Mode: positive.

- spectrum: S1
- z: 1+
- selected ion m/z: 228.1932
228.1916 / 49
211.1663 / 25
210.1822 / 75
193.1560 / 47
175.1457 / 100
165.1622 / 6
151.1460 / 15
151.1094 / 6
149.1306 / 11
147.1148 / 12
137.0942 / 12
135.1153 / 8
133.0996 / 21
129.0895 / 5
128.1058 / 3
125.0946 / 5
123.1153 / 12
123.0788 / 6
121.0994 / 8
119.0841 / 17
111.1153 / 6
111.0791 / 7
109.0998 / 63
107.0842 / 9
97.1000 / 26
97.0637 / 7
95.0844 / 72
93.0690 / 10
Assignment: Precursor loses NH3 to 211.1663, H2O to 210.1822, H2O + NH3 to 193.1560. Observed at 353 s.

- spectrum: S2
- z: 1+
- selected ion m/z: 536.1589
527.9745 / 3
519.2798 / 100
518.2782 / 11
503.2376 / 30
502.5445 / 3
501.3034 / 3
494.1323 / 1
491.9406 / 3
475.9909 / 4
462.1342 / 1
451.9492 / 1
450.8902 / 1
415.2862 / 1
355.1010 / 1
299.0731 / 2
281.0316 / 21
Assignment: Reads as siloxane background ion. This scan alone may not settle the call. Confidence 0.93. Observed at 376 s.

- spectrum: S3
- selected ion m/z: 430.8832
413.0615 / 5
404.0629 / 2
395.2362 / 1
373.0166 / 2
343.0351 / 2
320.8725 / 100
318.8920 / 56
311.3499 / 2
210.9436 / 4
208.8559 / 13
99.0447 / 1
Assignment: Reads as inorganic or metal-containing ion. This scan alone may not settle the call. Confidence 0.78. Observed at 379 s.

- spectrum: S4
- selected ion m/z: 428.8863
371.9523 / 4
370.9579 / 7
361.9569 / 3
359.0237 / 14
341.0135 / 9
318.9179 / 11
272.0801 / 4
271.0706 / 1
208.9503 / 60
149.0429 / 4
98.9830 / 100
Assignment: Reads as inorganic or metal-containing ion. Confidence 0.80. Observed at 408 s.

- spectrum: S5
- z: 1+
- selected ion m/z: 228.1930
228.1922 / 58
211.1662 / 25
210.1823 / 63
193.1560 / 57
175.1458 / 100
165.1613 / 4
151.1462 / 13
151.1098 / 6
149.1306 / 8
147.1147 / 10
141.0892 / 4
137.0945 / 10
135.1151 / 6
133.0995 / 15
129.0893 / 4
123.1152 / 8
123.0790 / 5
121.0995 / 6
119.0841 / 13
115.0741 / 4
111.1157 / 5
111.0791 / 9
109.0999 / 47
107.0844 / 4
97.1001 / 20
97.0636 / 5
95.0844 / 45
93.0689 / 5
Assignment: Precursor loses NH3 to 211.1662, H2O to 210.1823, H2O + NH3 to 193.1560. Observed at 418 s.

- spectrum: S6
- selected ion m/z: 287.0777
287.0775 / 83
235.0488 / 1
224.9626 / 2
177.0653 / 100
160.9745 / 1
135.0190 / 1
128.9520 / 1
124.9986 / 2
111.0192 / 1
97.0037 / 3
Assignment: Ranked ion formulas (unconfirmed): C13H11N4O4+ (75% of fragment height). The first would be C13H10N4O4 as [M+H]+. Observed at 437 s.

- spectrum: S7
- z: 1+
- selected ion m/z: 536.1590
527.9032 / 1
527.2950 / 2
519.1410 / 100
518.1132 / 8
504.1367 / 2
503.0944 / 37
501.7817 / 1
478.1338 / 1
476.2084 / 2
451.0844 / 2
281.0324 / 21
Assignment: Reads as siloxane background ion. This scan alone may not settle the call. Confidence 0.93. Observed at 441 s.

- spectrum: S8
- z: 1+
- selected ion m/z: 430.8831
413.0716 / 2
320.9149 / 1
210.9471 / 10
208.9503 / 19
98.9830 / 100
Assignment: Reads as inorganic or metal-containing ion. Confidence 0.80. Observed at 446 s.

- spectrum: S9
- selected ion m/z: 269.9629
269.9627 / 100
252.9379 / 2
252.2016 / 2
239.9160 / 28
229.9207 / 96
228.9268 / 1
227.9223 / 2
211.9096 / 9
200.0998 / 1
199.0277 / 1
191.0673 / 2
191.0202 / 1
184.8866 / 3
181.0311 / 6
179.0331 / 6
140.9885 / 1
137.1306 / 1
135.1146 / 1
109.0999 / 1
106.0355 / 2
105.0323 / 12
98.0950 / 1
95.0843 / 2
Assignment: Reads as inorganic or metal-containing ion. Confidence 0.80. Observed at 451 s.

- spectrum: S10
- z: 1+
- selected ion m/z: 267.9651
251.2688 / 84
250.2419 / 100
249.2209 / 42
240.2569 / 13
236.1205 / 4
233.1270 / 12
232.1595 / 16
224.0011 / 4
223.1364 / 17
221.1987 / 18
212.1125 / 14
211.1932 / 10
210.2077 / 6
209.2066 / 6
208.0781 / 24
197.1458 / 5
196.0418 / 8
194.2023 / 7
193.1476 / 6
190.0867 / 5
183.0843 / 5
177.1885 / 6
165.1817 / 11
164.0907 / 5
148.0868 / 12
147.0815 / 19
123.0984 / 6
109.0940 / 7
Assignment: Reads as inorganic or metal-containing ion. This scan alone may not settle the call. Confidence 0.78. Observed at 458 s.

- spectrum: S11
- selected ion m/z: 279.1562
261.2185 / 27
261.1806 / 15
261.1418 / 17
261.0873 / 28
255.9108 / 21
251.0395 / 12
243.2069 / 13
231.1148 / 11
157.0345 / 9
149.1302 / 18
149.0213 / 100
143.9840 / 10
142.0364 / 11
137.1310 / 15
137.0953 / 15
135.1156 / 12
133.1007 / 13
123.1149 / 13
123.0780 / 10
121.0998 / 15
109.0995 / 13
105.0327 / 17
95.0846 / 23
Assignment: By mass alone: 95.0846 C7H11+. Observed at 474 s.

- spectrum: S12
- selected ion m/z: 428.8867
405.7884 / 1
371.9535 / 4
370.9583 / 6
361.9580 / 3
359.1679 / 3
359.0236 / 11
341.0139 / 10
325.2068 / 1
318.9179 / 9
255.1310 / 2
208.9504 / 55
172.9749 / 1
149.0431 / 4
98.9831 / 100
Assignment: Reads as inorganic or metal-containing ion. Confidence 0.80. Observed at 477 s.

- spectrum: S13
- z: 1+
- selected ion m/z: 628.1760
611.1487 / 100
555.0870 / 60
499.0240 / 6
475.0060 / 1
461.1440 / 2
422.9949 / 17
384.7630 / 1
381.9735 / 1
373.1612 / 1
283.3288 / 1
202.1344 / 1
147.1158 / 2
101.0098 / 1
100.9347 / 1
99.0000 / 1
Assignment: Precursor loses NH3 to 611.1487. Observed at 490 s.

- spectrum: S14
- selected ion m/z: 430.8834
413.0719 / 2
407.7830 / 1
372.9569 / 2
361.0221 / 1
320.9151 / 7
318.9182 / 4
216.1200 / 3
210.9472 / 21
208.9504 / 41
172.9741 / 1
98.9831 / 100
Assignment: Reads as inorganic or metal-containing ion. Confidence 0.80. Observed at 516 s.

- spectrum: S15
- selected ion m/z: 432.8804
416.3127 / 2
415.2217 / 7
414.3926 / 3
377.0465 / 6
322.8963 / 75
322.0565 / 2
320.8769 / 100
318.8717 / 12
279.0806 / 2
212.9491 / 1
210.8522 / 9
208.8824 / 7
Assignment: Reads as inorganic or metal-containing ion. This scan alone may not settle the call. Confidence 0.69. Observed at 519 s.

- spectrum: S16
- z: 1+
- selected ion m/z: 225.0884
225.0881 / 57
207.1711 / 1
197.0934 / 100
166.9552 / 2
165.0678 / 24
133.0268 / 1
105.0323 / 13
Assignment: Ranked ion formulas (unconfirmed): C8H18O5P+ (67% of fragment height); C13H14NaO2+ (73% of fragment height). Precursor loses CO to 197.0934, C2H4O2 to 165.0678. Observed at 523 s.

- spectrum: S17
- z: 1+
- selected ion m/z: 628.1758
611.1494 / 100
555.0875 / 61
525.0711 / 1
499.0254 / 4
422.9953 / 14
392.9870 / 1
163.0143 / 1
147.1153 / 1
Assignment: Ranked ion formulas (unconfirmed): C29H30N3O13+ (92% of fragment height); C27H31N3NaO13+ (96% of fragment height). Precursor loses NH3 to 611.1494. Observed at 556 s.

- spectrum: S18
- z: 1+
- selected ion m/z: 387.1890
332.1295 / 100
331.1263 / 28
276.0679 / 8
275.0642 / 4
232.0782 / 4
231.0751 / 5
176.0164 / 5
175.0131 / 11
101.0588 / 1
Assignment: Ion formula probably C21H27N2O5+. This scan alone may not settle the call. Some main peaks are unassigned, so the spectrum may be mixed. Observed at 559 s.

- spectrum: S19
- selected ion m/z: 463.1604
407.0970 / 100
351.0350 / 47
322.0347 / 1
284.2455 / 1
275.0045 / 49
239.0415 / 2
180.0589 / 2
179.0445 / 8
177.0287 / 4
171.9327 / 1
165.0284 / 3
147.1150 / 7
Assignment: Precursor loses C4H8 to 407.0970. Observed at 577 s.

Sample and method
Sample origin: Homo sapiens
MS platform: LTQ Orbitrap Velos
Study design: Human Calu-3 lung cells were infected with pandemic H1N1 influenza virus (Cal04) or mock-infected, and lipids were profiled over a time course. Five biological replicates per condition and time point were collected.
Run details: material: cultured lung cells, lipid extract; strain: Calu-3; extract: MPLEx chloroform/methanol, organic phase (lipids); time: 0 h; method: lipidomics LC-MS/MS, positive mode, C18 column, LTQ Orbitrap Velos; treatment: pandemic H1N1 influenza virus (Cal04)
Data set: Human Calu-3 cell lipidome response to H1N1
